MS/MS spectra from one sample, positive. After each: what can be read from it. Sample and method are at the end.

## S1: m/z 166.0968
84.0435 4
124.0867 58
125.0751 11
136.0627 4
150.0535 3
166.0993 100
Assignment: Losses from the precursor: C2H2O to 124.0867. Low-mass fragments fit 84.0435 C4H6NO+. Ranked ion formulas (unconfirmed): C8H12N3O+, score 0.18. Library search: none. Retention 507 s.

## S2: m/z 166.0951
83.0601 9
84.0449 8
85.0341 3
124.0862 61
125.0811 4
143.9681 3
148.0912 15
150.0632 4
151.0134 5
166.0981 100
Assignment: C8H12N3O+; most likely C8H11N3O as [M+H]+. No structure assigned. Retention 508 s.
Possible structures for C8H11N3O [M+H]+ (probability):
CC(=O)Nc1ccc(C)c(N)n1 (in silico) (0.08)
CC(=O)Nc1cc(C)cc(N)n1 (in silico) (0.04)
CC(=O)Nc1nc(N)ccc1C (in silico) (0.03)
other (0.85)
Peak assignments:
166.0981 precursor
124.0862 C6H10N3+ (loss of C2H2O)
84.0449 C4H6NO+ (loss of C4H6N2)
83.0601 C4H7N2+ (loss of C4H5NO)

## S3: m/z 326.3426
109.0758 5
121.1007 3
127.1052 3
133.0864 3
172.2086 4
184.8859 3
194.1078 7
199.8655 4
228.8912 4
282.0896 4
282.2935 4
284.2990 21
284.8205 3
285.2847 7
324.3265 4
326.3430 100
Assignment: Ion formula C21H44NO+; adduct and structure open. A better scan would help confirm this. Retention 508 s.

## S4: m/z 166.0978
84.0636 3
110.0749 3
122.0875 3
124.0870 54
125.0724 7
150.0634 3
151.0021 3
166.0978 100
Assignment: C8H12N3O+; most likely C8H11N3O as [M+H]+. No structure assigned. A better scan would help confirm this. Retention 511 s.
Peak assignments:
166.0978 precursor
124.0870 C6H10N3+ (loss of C2H2O)

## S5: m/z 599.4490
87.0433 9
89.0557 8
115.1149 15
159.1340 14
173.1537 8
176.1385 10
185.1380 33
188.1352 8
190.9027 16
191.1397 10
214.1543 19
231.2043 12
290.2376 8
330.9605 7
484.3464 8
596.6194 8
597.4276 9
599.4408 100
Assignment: Low-mass fragments fit 173.1537 C10H21O2+, 87.0433 C4H7O2+. No confident formula. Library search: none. Retention 519 s.

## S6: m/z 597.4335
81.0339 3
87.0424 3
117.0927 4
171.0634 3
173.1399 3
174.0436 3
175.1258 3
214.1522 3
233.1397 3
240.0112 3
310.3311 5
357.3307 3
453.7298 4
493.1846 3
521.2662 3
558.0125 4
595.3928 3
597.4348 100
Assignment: Tentative composition C32H62NaO8+. This ion alone may not settle the call. Retention 522 s.

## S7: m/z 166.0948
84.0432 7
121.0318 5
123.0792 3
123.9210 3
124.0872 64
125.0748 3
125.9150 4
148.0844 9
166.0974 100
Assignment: C8H12N3O+; most likely C8H11N3O as [M+H]+. No structure assigned. Retention 522 s.
Possible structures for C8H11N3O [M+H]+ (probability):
CC(=O)Nc1ccc(C)c(N)n1 (in silico) (0.08)
CC(=O)Nc1cc(C)cc(N)n1 (in silico) (0.04)
CC(=O)Nc1nc(N)ccc1C (in silico) (0.03)
other (0.85)
Peak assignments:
166.0974 precursor
124.0872 C6H10N3+ (loss of C2H2O)
84.0432 C4H6NO+ (loss of C4H6N2)

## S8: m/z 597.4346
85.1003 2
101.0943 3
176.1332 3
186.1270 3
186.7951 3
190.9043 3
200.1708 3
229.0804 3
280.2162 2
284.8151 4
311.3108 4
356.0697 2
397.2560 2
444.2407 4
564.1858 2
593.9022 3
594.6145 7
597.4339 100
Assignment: Tentative composition C32H62NaO8+. This ion alone may not settle the call. Retention 523 s.

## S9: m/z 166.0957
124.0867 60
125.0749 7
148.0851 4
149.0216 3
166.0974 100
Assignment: C8H12N3O+; most likely C8H11N3O as [M+H]+. No structure assigned. Retention 529 s.
Possible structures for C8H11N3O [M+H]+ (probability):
CC(=O)Nc1ccc(C)c(N)n1 (in silico) (0.08)
CC(=O)Nc1cc(C)cc(N)n1 (in silico) (0.04)
CC(=O)Nc1nc(N)ccc1C (in silico) (0.03)
other (0.85)
Peak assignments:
166.0974 precursor
124.0867 C6H10N3+ (loss of C2H2O)

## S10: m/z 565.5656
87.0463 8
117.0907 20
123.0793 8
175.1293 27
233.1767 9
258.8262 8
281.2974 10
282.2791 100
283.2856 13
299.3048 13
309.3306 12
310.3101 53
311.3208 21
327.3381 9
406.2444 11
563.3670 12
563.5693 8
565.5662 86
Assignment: Tentative composition C36H73N2O2+. Retention 539 s.
Possible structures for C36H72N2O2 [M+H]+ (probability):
N-[2-(hexadecanoylamino)ethyl]octadecanamide, CCCCCCCCCCCCCCCCCC(=O)NCCNC(=O)CCCCCCCCCCCCCCC (0.21)
N-[4-(hexadecanoylamino)butyl]hexadecanamide, CCCCCCCCCCCCCCCC(=O)NCCCCNC(=O)CCCCCCCCCCCCCCC (0.06)
other (0.73)
Peak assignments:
565.5662 precursor
327.3381 C20H43N2O+
310.3101 C20H40NO+
299.3048 C18H39N2O+
282.2791 C18H36NO+
123.0793 C8H11O+
117.0907 C6H13O2+

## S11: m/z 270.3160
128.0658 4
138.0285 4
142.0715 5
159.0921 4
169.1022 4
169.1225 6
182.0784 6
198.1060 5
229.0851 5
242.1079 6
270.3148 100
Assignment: Tentative composition C18H40N+. Retention 540 s.

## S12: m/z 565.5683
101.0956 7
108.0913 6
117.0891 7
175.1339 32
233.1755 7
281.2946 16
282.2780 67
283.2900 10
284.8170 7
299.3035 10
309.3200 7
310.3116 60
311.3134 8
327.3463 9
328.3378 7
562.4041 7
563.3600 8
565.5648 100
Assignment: Tentative composition C36H73N2O2+. A better scan would help confirm this. Retention 540 s.
Possible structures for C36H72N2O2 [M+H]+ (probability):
N-[2-(hexadecanoylamino)ethyl]octadecanamide, CCCCCCCCCCCCCCCCCC(=O)NCCNC(=O)CCCCCCCCCCCCCCC (0.25)
N-[4-(hexadecanoylamino)butyl]hexadecanamide, CCCCCCCCCCCCCCCC(=O)NCCCCNC(=O)CCCCCCCCCCCCCCC (0.12)
other (0.63)
Peak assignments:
565.5648 precursor
310.3116 C20H40NO+
299.3035 C18H39N2O+
282.2780 C18H36NO+
281.2946 C18H37N2+
101.0956 C6H13O+

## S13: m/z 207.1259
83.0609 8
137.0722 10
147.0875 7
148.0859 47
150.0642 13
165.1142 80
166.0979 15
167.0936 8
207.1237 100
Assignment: Losses from the precursor: C2H2O to 165.1142. Low-mass fragments fit 83.0609 C4H7N2+. No confident formula. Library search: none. Retention 540 s.

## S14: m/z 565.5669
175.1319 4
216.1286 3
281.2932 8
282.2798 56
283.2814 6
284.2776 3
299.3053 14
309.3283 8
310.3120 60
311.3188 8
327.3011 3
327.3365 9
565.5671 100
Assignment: Ion formula C36H73N2O2+; adduct and structure open. A better scan would help confirm this. Retention 543 s.
Peak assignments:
565.5671 precursor
327.3365 C20H43N2O+
327.3011 C19H39N2O2+
299.3053 C18H39N2O+
282.2798 C18H36NO+
281.2932 C18H37N2+

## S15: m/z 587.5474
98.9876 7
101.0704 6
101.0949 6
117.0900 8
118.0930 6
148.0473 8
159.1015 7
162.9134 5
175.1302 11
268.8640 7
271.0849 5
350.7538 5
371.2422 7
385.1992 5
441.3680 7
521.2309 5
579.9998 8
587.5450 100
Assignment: Tentative composition C36H72N2NaO2+. This ion alone may not settle the call. Retention 543 s.

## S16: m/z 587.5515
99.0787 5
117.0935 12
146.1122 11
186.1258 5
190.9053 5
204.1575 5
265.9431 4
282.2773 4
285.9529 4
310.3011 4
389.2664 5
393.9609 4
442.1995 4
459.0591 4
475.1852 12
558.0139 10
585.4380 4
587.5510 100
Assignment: Tentative composition C36H72N2NaO2+. This ion alone may not settle the call. Retention 544 s.

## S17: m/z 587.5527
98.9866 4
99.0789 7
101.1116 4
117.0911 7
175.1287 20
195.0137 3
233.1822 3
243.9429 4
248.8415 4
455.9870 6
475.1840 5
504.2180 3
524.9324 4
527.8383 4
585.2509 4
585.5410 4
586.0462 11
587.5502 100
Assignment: Low-mass fragments fit 117.0911 C6H13O2+. No confident formula. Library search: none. Retention 545 s.

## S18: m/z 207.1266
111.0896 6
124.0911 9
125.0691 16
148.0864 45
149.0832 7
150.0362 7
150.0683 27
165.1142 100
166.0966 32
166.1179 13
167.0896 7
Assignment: Ion formula C10H15N4O+; adduct and structure open. Retention 545 s.

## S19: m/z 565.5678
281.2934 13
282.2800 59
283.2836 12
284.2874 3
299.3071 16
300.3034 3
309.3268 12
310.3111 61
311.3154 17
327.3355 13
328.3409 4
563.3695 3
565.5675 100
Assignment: Likely N-[2-(hexadecanoylamino)ethyl]octadecanamide, CCCCCCCCCCCCCCCCCC(=O)NCCNC(=O)CCCCCCCCCCCCCCC or a close isomer (C36H72N2O2, [M+H]+). Retention 546 s.
Possible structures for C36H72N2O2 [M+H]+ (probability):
N-[2-(hexadecanoylamino)ethyl]octadecanamide, CCCCCCCCCCCCCCCCCC(=O)NCCNC(=O)CCCCCCCCCCCCCCC (0.73)
other (0.27)
Peak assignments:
565.5675 precursor
327.3355 C20H43N2O+
310.3111 C20H40NO+
309.3268 C20H41N2+
282.2800 C18H36NO+
281.2934 C18H37N2+

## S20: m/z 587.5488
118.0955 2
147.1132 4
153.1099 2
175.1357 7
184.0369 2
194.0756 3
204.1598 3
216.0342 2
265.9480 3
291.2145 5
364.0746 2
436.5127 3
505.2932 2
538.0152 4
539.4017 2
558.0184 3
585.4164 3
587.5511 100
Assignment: Tentative composition C36H72N2NaO2+. This ion alone may not settle the call. Retention 546 s.

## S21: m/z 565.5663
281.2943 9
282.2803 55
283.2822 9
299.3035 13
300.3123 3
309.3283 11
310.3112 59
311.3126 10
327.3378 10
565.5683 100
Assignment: Likely N-[2-(hexadecanoylamino)ethyl]octadecanamide, CCCCCCCCCCCCCCCCCC(=O)NCCNC(=O)CCCCCCCCCCCCCCC or a close isomer (C36H72N2O2, [M+H]+). Retention 546 s.
Possible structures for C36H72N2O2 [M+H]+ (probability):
N-[2-(hexadecanoylamino)ethyl]octadecanamide, CCCCCCCCCCCCCCCCCC(=O)NCCNC(=O)CCCCCCCCCCCCCCC (0.73)
other (0.27)
Peak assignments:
565.5683 precursor
327.3378 C20H43N2O+
310.3112 C20H40NO+
299.3035 C18H39N2O+
282.2803 C18H36NO+
281.2943 C18H37N2+

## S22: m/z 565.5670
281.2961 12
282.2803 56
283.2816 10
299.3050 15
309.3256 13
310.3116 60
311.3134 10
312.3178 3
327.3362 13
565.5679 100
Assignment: Likely N-[2-(hexadecanoylamino)ethyl]octadecanamide, CCCCCCCCCCCCCCCCCC(=O)NCCNC(=O)CCCCCCCCCCCCCCC or a close isomer (C36H72N2O2, [M+H]+). Retention 547 s.
Possible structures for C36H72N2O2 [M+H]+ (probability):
N-[2-(hexadecanoylamino)ethyl]octadecanamide, CCCCCCCCCCCCCCCCCC(=O)NCCNC(=O)CCCCCCCCCCCCCCC (0.73)
other (0.27)
Peak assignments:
565.5679 precursor
327.3362 C20H43N2O+
310.3116 C20H40NO+
309.3256 C20H41N2+
299.3050 C18H39N2O+
282.2803 C18H36NO+
281.2961 C18H37N2+

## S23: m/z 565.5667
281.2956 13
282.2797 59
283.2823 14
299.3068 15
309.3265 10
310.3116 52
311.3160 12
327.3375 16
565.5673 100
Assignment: Likely N-[2-(hexadecanoylamino)ethyl]octadecanamide, CCCCCCCCCCCCCCCCCC(=O)NCCNC(=O)CCCCCCCCCCCCCCC or a close isomer (C36H72N2O2, [M+H]+). Retention 548 s.
Possible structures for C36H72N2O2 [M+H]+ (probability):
N-[2-(hexadecanoylamino)ethyl]octadecanamide, CCCCCCCCCCCCCCCCCC(=O)NCCNC(=O)CCCCCCCCCCCCCCC (0.73)
other (0.27)
Peak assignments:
565.5673 precursor
327.3375 C20H43N2O+
310.3116 C20H40NO+
309.3265 C20H41N2+
299.3068 C18H39N2O+
282.2797 C18H36NO+
281.2956 C18H37N2+

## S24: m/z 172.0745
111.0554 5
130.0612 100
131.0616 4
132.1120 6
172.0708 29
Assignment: C6H10N3O3+; most likely C6H9N3O3 as [M+H]+. No structure assigned. Retention 551 s.
Peak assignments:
172.0708 precursor
130.0612 C4H8N3O2+ (loss of C2H2O)
111.0554 C5H7N2O+ (loss of CH3NO2)

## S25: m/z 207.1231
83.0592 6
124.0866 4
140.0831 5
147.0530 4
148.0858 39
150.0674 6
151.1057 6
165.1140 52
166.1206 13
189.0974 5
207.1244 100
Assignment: C10H15N4O+; most likely C10H14N4O as [M+H]+. No structure assigned. Retention 553 s.
Peak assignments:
207.1244 precursor
166.1206 C8H14N4+•
165.1140 C8H13N4+ (loss of C2H2O)
148.0858 C8H10N3+ (loss of C2H5NO)
124.0866 C6H10N3+ (loss of C4H5NO)

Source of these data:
Species: Homo sapiens
Mass spectrometer: maXis impact HD
Material: stool (fecal swab)
Extract: 90% ethanol-water
Method: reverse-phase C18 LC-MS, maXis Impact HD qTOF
Title: American Gut Phase 1 - Metabolomics
